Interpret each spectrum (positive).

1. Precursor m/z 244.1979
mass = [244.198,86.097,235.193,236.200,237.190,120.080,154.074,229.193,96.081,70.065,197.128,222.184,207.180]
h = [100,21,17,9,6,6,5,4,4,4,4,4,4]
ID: Unassigned. RT = 159 s

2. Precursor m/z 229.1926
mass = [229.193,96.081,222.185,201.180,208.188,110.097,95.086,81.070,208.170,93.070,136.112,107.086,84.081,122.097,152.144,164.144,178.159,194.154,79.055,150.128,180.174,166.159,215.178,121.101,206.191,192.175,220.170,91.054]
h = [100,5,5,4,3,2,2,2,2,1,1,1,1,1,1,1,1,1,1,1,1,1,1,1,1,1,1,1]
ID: Losses from the precursor: H2O + NH3 to 194.154. Low-mass fragments fit 110.097 C7H12N+, 96.081 C6H10N+, 95.086 C7H11+, 93.070 C7H9+, 81.070 C6H9+. RT = 268 s

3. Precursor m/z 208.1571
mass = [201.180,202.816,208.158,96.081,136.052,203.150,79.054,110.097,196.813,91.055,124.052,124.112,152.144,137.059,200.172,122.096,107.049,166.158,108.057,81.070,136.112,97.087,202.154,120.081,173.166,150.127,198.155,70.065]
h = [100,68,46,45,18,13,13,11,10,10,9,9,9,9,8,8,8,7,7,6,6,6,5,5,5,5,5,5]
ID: Low-mass fragments fit 152.144 C10H18N+, 136.112 C9H14N+. RT = 272 s

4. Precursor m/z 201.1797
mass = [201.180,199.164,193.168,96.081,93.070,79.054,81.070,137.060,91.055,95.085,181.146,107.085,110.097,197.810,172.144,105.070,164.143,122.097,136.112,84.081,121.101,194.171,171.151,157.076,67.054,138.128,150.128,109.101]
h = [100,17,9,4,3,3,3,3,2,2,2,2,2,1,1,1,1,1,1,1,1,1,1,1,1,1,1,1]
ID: Not annotated. RT = 272 s

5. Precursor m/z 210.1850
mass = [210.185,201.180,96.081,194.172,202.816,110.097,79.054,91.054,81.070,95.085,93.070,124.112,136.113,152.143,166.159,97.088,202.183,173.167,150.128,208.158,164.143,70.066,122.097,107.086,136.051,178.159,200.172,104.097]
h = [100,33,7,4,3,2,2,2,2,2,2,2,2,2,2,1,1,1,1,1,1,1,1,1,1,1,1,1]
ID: Best ion formula, uncertain: C13H24NO+. RT = 265 s

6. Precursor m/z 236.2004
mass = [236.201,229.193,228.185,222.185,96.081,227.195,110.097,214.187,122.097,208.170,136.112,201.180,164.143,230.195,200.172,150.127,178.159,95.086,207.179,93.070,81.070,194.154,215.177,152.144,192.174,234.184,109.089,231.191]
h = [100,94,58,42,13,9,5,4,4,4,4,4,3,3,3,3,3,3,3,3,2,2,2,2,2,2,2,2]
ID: Best ion formula, uncertain: C15H26NO+. RT = 260 s

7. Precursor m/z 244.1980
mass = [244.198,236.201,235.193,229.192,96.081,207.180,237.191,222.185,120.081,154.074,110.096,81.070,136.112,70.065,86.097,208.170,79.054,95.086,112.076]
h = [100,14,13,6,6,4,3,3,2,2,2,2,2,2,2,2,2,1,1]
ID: No annotation. RT = 193 s

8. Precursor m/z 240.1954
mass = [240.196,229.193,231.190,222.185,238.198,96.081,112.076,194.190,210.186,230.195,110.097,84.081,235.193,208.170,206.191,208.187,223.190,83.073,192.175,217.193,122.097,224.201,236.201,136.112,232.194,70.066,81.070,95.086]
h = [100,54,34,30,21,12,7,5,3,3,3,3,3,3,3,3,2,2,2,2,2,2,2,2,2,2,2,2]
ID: Best ion formula, uncertain: C14H26NO2+. RT = 261 s

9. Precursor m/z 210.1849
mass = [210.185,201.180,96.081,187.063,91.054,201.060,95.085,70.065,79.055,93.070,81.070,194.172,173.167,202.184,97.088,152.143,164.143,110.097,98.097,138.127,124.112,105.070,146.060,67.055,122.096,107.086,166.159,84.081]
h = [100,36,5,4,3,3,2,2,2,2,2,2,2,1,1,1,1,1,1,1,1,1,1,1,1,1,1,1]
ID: C13H24NO+; most likely C13H23NO as [M+H]+. No structure assigned. RT = 239 s

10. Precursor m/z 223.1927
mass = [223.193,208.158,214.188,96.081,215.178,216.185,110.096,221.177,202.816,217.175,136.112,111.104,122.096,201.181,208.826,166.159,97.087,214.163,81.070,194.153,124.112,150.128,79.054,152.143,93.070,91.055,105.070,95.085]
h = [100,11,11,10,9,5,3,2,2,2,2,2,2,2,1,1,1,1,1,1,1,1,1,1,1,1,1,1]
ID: Low-mass fragments fit 166.159 C11H20N+, 136.112 C9H14N+, 122.096 C8H12N+, 110.096 C7H12N+, 96.081 C6H10N+. RT = 286 s

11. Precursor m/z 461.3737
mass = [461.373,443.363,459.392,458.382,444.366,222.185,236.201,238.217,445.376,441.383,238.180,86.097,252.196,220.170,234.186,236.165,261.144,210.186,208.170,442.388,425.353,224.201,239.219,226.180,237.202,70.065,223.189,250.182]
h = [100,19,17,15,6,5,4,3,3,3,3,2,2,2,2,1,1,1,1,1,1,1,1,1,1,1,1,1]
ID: C28H49N2O3+; most likely C28H48N2O3 as [M+H]+. No structure assigned. RT = 278 s

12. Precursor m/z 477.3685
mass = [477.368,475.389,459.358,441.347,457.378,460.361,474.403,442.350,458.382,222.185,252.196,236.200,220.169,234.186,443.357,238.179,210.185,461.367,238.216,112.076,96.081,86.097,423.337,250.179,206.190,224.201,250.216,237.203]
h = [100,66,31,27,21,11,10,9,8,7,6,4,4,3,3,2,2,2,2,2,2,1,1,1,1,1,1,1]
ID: C28H49N2O4+; most likely C28H48N2O4 as [M+H]+. No structure assigned. RT = 281 s

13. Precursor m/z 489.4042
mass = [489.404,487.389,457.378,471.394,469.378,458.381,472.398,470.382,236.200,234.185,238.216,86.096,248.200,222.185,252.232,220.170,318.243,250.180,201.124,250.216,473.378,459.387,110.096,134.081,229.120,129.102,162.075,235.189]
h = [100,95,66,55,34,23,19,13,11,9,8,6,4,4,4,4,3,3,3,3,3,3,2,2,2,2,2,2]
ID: C30H53N2O3+; most likely C30H52N2O3 as [M+H]+. No structure assigned. RT = 271 s

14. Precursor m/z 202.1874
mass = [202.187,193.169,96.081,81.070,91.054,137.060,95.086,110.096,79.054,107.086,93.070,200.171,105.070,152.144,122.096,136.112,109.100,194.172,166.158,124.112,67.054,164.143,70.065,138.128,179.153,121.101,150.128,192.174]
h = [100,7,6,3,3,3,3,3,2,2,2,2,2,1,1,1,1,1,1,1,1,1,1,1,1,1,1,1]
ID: Not annotated. RT = 285 s

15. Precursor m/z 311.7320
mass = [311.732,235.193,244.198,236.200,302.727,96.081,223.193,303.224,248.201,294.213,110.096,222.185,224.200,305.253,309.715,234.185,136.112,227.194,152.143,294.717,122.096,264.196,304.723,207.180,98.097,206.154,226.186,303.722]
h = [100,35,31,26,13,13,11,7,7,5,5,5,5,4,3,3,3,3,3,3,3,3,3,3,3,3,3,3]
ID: Low-mass fragments fit 110.096 C7H12N+, 98.097 C6H12N+, 96.081 C6H10N+. RT = 286 s

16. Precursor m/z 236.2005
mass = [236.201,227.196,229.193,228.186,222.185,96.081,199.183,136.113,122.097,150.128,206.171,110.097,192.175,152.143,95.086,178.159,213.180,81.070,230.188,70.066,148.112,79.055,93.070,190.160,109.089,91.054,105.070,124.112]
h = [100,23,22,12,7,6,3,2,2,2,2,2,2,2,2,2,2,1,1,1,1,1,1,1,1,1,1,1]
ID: Best ion formula, uncertain: C15H26NO+. RT = 226 s

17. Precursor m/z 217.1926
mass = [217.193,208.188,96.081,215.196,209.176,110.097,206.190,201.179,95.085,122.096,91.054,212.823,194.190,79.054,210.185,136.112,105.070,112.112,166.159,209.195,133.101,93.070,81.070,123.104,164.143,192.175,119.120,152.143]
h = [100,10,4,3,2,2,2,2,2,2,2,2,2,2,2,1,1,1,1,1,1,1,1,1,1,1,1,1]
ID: Low-mass fragments fit 112.112 C7H14N+, 95.085 C7H11+, 81.070 C6H9+. RT = 286 s

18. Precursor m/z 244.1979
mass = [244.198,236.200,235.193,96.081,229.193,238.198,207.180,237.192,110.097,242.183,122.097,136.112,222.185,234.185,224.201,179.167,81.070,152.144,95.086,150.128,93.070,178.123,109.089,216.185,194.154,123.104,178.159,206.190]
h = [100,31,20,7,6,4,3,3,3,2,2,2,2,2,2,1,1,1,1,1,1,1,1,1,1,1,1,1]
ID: Not annotated. RT = 285 s

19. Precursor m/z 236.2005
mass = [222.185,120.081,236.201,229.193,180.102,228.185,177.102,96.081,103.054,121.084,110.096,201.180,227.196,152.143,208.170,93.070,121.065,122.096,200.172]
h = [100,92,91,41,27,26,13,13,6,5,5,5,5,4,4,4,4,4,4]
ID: Best ion formula, uncertain: C15H26NO+. This spectrum alone may not be enough to confirm it. RT = 173 s

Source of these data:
Species: Xestospongia (sponge)
Preparation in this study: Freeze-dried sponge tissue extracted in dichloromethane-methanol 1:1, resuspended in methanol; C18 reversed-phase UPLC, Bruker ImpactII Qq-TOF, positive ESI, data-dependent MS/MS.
This injection: method: C18 reversed phase, positive ESI, Bruker ImpactII Qq-TOF; setting: Solomon Islands; material: frozen sponge tissue; extract: dichloromethane-methanol (1:1)
Title: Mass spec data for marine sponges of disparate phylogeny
